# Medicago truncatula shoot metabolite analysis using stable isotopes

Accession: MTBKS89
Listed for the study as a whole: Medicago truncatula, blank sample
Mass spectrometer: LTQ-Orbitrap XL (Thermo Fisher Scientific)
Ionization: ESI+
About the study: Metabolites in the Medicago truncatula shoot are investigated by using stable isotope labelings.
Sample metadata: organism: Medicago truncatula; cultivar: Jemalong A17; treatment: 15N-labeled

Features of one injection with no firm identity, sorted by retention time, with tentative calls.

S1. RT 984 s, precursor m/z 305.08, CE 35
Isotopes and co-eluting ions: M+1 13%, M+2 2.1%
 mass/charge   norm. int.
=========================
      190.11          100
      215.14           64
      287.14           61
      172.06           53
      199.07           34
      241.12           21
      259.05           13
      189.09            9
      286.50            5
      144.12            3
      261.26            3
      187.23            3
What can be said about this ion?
Best ion formula, uncertain: C14H13N2O6+. This spectrum alone may not be enough to confirm it.

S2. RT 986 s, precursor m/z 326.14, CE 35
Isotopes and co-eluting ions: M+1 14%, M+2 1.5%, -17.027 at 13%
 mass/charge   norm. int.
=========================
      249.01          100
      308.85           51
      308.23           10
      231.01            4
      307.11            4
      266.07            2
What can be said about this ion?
Best ion formula, uncertain: C12H24NO9+. This spectrum alone may not be enough to confirm it.

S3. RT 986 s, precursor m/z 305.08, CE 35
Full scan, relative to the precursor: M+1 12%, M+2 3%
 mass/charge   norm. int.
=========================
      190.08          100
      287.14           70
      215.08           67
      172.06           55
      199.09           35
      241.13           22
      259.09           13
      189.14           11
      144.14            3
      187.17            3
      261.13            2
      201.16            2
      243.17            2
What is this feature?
Best ion formula, uncertain: C14H13N2O6+. This spectrum alone may not be enough to confirm it.

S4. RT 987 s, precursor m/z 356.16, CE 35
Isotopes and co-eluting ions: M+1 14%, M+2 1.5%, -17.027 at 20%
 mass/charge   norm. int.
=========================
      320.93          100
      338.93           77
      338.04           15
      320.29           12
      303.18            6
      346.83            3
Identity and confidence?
Best ion formula, uncertain: C13H26NO10+. This spectrum alone may not be enough to confirm it.

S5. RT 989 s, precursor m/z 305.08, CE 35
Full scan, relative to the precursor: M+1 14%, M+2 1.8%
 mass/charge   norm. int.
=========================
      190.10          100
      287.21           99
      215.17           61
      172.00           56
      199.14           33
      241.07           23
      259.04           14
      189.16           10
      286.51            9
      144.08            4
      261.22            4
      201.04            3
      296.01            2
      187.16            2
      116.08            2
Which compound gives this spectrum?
Best ion formula, uncertain: C14H13N2O6+. This spectrum alone may not be enough to confirm it.

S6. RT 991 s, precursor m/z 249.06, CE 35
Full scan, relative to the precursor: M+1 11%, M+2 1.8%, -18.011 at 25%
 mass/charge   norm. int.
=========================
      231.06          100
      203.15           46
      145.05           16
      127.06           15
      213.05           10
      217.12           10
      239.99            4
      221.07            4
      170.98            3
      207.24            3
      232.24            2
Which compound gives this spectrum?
Best ion formula, uncertain: C9H13O8+. This spectrum alone may not be enough to confirm it.

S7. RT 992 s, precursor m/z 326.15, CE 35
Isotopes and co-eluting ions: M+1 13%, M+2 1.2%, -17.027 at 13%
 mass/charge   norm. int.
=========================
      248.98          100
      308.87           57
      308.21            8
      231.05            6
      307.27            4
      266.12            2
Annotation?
Best ion formula, uncertain: C12H24NO9+. This spectrum alone may not be enough to confirm it.

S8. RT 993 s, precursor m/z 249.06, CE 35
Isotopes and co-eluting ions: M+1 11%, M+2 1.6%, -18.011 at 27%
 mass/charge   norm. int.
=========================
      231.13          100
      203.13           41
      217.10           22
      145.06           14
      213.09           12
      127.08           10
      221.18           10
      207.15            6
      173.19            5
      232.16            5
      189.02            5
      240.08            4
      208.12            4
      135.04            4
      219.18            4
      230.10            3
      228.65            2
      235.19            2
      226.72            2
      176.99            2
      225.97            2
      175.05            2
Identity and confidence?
Best ion formula, uncertain: C9H13O8+. This spectrum alone may not be enough to confirm it.

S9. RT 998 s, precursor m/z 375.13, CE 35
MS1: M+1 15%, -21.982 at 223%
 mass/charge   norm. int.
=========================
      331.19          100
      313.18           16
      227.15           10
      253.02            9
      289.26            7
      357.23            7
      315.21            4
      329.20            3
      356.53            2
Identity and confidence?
Best ion formula, uncertain: C14H24NaO10+. This spectrum alone may not be enough to confirm it.

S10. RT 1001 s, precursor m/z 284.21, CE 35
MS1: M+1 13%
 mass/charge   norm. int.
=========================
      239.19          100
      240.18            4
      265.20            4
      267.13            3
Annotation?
Best ion formula, uncertain: C12H30NO6+. This spectrum alone may not be enough to confirm it.

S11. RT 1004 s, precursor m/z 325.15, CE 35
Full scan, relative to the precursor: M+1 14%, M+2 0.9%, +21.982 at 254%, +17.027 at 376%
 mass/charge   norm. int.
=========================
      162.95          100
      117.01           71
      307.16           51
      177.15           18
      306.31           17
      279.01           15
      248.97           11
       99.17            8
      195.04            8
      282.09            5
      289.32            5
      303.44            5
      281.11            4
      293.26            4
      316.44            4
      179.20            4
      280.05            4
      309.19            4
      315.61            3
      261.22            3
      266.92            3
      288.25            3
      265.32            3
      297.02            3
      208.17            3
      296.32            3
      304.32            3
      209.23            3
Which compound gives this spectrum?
Best ion formula, uncertain: C13H25O9+. This spectrum alone may not be enough to confirm it.

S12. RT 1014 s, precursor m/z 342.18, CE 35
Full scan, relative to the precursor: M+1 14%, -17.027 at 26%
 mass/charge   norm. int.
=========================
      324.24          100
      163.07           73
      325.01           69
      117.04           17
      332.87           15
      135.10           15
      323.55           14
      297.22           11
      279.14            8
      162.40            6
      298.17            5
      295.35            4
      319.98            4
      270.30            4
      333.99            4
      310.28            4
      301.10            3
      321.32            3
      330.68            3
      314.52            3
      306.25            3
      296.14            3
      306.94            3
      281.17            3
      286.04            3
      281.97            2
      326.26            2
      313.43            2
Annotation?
Best ion formula, uncertain: C13H28NO9+. This spectrum alone may not be enough to confirm it.

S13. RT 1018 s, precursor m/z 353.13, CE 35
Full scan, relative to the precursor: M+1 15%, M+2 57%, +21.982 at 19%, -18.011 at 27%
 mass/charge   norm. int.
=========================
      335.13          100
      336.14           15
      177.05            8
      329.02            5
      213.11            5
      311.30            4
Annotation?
Best ion formula, uncertain: C16H21N2O7+. This spectrum alone may not be enough to confirm it.

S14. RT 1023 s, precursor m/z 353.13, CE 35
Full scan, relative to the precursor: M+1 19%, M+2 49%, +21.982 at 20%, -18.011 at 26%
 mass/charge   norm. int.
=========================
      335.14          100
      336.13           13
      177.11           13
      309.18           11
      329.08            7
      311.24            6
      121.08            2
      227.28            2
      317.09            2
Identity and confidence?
Best ion formula, uncertain: C16H21N2O7+. This spectrum alone may not be enough to confirm it.

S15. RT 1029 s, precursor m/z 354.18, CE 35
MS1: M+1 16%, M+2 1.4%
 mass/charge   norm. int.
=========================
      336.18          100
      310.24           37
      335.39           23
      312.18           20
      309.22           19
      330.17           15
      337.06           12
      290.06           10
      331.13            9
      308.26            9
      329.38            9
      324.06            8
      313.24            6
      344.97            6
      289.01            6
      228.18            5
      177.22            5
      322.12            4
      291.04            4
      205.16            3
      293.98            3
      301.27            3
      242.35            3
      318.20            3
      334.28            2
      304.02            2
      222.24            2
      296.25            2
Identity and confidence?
Best ion formula, uncertain: C14H28NO9+. This spectrum alone may not be enough to confirm it.

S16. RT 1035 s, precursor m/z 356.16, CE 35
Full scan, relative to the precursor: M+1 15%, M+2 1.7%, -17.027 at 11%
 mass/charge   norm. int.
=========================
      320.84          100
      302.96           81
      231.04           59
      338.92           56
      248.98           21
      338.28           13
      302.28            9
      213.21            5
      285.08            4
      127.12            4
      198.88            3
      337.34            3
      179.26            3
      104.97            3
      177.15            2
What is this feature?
Best ion formula, uncertain: C13H26NO10+. This spectrum alone may not be enough to confirm it.

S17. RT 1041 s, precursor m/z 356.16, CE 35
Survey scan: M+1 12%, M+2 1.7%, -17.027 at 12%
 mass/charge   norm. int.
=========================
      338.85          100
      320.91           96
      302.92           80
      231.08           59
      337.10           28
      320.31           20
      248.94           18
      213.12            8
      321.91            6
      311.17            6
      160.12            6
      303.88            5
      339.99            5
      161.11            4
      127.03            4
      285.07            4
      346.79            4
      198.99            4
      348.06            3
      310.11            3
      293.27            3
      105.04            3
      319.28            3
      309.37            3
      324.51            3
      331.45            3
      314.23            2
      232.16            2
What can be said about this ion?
Best ion formula, uncertain: C13H26NO10+. This spectrum alone may not be enough to confirm it.

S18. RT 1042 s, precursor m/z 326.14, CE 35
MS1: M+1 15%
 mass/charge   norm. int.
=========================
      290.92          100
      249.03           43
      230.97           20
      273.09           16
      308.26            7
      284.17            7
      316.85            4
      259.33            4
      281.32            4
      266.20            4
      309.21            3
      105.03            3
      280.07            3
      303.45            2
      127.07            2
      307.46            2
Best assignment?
Best ion formula, uncertain: C12H24NO9+. This spectrum alone may not be enough to confirm it.

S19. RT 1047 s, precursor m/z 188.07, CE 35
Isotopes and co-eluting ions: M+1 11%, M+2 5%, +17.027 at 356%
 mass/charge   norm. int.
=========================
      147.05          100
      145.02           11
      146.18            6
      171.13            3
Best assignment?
Best ion formula, uncertain: C11H10NO2+. This spectrum alone may not be enough to confirm it.
